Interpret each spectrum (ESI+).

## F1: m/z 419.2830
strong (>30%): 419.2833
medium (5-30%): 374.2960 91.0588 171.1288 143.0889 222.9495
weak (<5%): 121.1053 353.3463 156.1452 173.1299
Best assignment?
Tentative composition C25H39O5+. It comes off at 7.0 min.

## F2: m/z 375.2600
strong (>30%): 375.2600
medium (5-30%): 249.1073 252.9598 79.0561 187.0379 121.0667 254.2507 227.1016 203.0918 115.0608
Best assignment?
No formula scored well. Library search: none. It comes off at 7.0 min.

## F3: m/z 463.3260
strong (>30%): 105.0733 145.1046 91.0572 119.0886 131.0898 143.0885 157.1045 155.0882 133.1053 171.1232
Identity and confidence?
No formula scored well. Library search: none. It comes off at 7.1 min.

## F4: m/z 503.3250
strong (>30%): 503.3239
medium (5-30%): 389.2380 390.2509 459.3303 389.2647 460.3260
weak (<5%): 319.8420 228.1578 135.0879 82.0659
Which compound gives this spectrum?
By mass alone: 82.0659 C5H8N+. No formula scored well. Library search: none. It comes off at 7.1 min.

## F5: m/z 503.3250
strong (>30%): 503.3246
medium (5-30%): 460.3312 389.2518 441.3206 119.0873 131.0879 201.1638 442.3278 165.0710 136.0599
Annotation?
No formula scored well. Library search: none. It comes off at 7.1 min.

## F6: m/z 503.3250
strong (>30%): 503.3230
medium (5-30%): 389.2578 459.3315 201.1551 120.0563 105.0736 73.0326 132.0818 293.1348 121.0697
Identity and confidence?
By mass alone: 132.0818 C9H10N+, 120.0563 C6H6N3+. No formula scored well. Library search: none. It comes off at 7.1 min.

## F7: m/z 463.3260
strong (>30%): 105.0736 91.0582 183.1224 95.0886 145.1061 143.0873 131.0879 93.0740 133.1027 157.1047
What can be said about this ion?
By mass alone: 133.1027 C10H13+. No formula scored well. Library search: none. It comes off at 7.2 min.

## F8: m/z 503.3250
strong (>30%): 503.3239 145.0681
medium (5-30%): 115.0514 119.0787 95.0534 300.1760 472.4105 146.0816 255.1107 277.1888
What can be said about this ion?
By mass alone: 146.0816 C6H12NO3+, 115.0514 C4H7N2O2+. No formula scored well. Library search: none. It comes off at 7.3 min.

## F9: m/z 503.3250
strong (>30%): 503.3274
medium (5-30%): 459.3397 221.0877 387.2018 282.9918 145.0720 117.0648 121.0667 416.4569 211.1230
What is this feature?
No formula scored well. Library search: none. It comes off at 7.3 min.

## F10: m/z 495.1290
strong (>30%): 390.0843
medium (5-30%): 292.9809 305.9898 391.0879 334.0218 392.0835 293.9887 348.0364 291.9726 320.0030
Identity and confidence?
Formula candidates: C22H27N2O7S2+, score 0.32. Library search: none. It comes off at 7.5 min.

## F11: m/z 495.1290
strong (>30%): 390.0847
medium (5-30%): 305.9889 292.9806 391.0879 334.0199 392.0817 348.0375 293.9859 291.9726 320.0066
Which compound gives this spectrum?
Formula candidates: C22H27N2O7S2+, score 0.14. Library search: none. It comes off at 7.5 min.

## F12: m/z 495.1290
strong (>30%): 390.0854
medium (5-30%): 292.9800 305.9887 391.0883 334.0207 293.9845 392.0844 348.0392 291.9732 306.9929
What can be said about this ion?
Formula candidates: C22H27N2O7S2+, score 0.18. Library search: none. It comes off at 7.5 min.

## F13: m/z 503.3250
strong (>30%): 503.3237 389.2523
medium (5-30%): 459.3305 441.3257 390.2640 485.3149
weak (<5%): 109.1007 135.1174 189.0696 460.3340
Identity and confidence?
Mass differences fit H2O to 485.3149. By mass alone: 135.1174 C10H15+. No formula scored well. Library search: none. It comes off at 7.7 min.

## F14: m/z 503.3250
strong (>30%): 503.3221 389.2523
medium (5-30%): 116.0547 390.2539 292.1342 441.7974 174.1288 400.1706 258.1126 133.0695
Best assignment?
By mass alone: 174.1288 C12H16N+. No formula scored well. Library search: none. It comes off at 7.7 min.

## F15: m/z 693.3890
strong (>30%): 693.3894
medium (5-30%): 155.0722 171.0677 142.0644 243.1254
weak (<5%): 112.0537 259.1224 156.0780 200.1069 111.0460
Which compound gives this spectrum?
By mass alone: 171.0677 C9H7N4+. No formula scored well. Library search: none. It comes off at 8.2 min.

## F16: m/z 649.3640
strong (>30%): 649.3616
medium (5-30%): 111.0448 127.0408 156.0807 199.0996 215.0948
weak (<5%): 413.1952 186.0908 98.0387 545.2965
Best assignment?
By mass alone: 111.0448 C6H7O2+. No formula scored well. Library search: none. It comes off at 8.2 min.

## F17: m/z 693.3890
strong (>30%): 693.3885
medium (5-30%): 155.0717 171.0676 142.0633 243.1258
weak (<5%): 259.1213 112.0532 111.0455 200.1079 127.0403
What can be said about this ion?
By mass alone: 155.0717 C8H11O3+, 127.0403 C6H7O3+, 111.0455 C6H7O2+. No formula scored well. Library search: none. It comes off at 8.3 min.

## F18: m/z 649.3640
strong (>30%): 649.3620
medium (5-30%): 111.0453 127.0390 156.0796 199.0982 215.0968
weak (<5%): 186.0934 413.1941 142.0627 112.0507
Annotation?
By mass alone: 111.0453 C6H7O2+. No formula scored well. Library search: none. It comes off at 8.3 min.

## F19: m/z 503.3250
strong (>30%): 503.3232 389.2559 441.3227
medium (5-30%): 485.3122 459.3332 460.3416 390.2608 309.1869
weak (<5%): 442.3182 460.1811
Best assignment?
Mass differences fit H2O to 485.3122, CO2 to 459.3332. No formula scored well. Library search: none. It comes off at 8.3 min.

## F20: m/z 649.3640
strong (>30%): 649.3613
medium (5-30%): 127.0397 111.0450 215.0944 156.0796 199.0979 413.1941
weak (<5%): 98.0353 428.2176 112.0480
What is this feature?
By mass alone: 127.0397 C6H7O3+, 111.0450 C6H7O2+, 98.0353 C3H4N3O+. No formula scored well. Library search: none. It comes off at 8.3 min.

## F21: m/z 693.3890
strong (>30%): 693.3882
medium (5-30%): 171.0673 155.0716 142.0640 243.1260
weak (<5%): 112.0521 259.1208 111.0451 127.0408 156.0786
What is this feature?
By mass alone: 155.0716 C8H11O3+, 111.0451 C6H7O2+. No formula scored well. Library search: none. It comes off at 8.3 min.

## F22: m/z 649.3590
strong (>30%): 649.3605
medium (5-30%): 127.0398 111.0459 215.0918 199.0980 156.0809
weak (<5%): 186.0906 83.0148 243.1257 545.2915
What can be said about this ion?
By mass alone: 127.0398 C6H7O3+. No formula scored well. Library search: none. It comes off at 8.3 min.

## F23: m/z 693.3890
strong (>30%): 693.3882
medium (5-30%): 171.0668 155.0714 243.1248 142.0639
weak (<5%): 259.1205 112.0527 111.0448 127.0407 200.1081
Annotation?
By mass alone: 155.0714 C8H11O3+, 111.0448 C6H7O2+. No formula scored well. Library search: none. It comes off at 8.3 min.

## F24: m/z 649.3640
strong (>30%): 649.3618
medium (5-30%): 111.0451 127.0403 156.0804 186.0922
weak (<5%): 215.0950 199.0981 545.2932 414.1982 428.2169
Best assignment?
By mass alone: 127.0403 C6H7O3+, 111.0451 C6H7O2+. No formula scored well. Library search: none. It comes off at 8.3 min.

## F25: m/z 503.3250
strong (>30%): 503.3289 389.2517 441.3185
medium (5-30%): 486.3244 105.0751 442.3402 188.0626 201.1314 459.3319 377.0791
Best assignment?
No formula scored well. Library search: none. It comes off at 8.3 min.

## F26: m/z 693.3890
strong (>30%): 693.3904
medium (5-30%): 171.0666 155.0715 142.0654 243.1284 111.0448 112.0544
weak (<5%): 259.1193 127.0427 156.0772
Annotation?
By mass alone: 155.0715 C8H11O3+, 142.0654 C10H8N+, 111.0448 C6H7O2+. No formula scored well. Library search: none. It comes off at 8.3 min.

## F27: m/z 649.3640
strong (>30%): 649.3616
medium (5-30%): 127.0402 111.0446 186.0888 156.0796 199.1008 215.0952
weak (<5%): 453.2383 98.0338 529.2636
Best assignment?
By mass alone: 127.0402 C6H7O3+. No formula scored well. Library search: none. It comes off at 8.4 min.

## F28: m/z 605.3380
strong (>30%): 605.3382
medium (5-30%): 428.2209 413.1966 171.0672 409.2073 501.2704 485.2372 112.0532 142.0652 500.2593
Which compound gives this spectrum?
No formula scored well. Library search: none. It comes off at 8.4 min.

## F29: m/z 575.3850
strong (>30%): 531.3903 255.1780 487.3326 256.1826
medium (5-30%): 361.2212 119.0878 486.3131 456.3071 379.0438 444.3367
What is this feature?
No formula scored well. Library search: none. It comes off at 8.5 min.

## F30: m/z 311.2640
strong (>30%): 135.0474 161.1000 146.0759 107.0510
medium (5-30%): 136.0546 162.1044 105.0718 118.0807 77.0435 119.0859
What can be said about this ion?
No formula scored well. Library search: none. It comes off at 8.6 min.

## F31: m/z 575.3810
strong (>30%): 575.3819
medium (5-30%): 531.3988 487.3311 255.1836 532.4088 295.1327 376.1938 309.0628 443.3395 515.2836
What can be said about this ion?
No formula scored well. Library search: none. It comes off at 8.6 min.

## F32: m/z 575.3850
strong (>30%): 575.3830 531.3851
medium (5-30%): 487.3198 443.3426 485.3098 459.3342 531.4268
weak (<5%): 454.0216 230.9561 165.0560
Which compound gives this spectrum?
Mass differences fit C5H8O4 to 443.3426. No formula scored well. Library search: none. It comes off at 8.6 min.

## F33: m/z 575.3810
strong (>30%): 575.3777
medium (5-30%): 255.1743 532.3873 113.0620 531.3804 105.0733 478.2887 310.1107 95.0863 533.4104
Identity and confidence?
By mass alone: 95.0863 C7H11+. No formula scored well. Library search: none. It comes off at 8.6 min.

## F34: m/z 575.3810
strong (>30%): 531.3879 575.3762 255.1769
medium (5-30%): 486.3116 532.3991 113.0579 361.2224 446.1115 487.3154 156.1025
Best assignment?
No formula scored well. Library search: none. It comes off at 8.7 min.

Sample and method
Sample origin: Bacillus velezensis and Gaeumannomyces graminis
Instrument: Xevo G2 Q-Tof
Preparation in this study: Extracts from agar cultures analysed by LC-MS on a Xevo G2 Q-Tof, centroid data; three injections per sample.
Treatment: co-culture with G. graminis
Setting: interaction zone
Data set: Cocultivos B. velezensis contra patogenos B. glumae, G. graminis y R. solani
Tags: coculture
MassIVE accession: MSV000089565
